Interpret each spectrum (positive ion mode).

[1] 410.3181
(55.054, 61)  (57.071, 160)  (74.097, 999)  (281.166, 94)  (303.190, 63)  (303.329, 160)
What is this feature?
Small ions: 74.097 C4H12N+, 55.054 C4H7+. Tentative formulas, best first: C25H45ClNO+ (score 0.10, explains 60%). Elutes at 6.1 min.

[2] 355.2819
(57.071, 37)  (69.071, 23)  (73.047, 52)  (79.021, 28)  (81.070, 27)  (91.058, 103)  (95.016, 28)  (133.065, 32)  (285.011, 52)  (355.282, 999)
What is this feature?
Composition C19H40NaO4+; not identified further. This ion alone may not settle the call. Elutes at 6.0 min.

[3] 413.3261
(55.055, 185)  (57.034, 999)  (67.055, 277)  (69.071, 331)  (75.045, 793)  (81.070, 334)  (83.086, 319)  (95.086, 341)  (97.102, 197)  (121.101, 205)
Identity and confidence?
Main product ions: 95.086 C7H11+, 83.086 C6H11+, 81.070 C6H9+, 75.045 C3H7O2+, 69.071 C5H9+, 57.034 C3H5O+. Ion C24H45O5+, likely [M+H]+ of C24H44O5; structure open. (p = 0.71). Elutes at 6.0 min.

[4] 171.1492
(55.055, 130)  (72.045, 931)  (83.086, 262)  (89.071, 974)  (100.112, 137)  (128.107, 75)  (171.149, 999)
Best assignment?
Peaks explained: 89.071 C3H9N2O+, 83.086 C6H11+, 72.045 C3H6NO+. Ion C9H19N2O+, likely [M+H]+ of C9H18N2O; structure open. (p = 0.89). Elutes at 6.1 min.
Ranked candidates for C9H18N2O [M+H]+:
- 3-Cyclohexyl-1,1-dimethylurea, CN(C)C(=O)NC1CCCCC1, p=0.28
- something else, p=0.72

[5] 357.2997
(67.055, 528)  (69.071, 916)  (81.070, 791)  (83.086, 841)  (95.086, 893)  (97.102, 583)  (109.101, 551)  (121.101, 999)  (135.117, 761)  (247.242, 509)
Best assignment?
Fragment formulas: 121.101 C9H13+, 69.071 C5H9+. Tentatively the lipid MG 18:1 (C21H40O4, [M+H]+). (p = 0.51). Elutes at 6.0 min.

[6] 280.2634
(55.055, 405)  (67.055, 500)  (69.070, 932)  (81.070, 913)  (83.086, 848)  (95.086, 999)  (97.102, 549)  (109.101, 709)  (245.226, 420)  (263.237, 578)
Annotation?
Precursor loses NH3 to 263.237, H2O + NH3 to 245.226. Fragment formulas: 263.237 C18H31O+, 109.101 C8H13+, 95.086 C7H11+, 83.086 C6H11+, 81.070 C6H9+, 69.070 C5H9+. Tentatively the lipid FA 18:2 amide (C18H33NO, [M+H]+). (p = 0.66). Elutes at 6.0 min.

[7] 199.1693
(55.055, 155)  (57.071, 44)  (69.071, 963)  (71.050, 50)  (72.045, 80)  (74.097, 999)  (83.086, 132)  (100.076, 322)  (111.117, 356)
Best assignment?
Fragments: 111.117 C8H15+, 83.086 C6H11+, 71.050 C4H7O+, 69.071 C5H9+, 57.071 C4H9+, 55.055 C4H7+. Composition C12H23O2+; not identified further. (p = 0.98). Elutes at 6.0 min.
Ranked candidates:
- CC(C)C(=O)OCC(C)(C)C(O)C(C)C as [M+H-H2O]+, p=0.12
- [(E)-6-methylhept-4-enyl] 2-methylpropanoate, CC(C)C=CCCCOC(=O)C(C)C as [M+H]+, p=0.03
- something else, p=0.85

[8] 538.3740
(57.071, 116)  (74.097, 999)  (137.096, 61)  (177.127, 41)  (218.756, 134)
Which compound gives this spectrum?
Tentative formulas, best first: C30H52NO7+ (score 0.68, explains 60%). If right, neutral C30H51NO7, [M+H]+. Under C30H52NO7+: main product ions: 177.127 C12H17O+, 137.096 C9H13O+, 74.097 C4H12N+, 57.071 C4H9+. Elutes at 6.1 min.

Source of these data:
Listed for the study as a whole: Botrytis cinerea, Bacillus subtilis
Mass spectrometer: Q Exactive HF
Preparation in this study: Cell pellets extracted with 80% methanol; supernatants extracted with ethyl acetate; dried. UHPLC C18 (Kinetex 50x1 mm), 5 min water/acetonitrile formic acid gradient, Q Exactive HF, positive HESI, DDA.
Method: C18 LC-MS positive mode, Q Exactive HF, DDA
Data set: Botrytis-Bacillus - Interaction
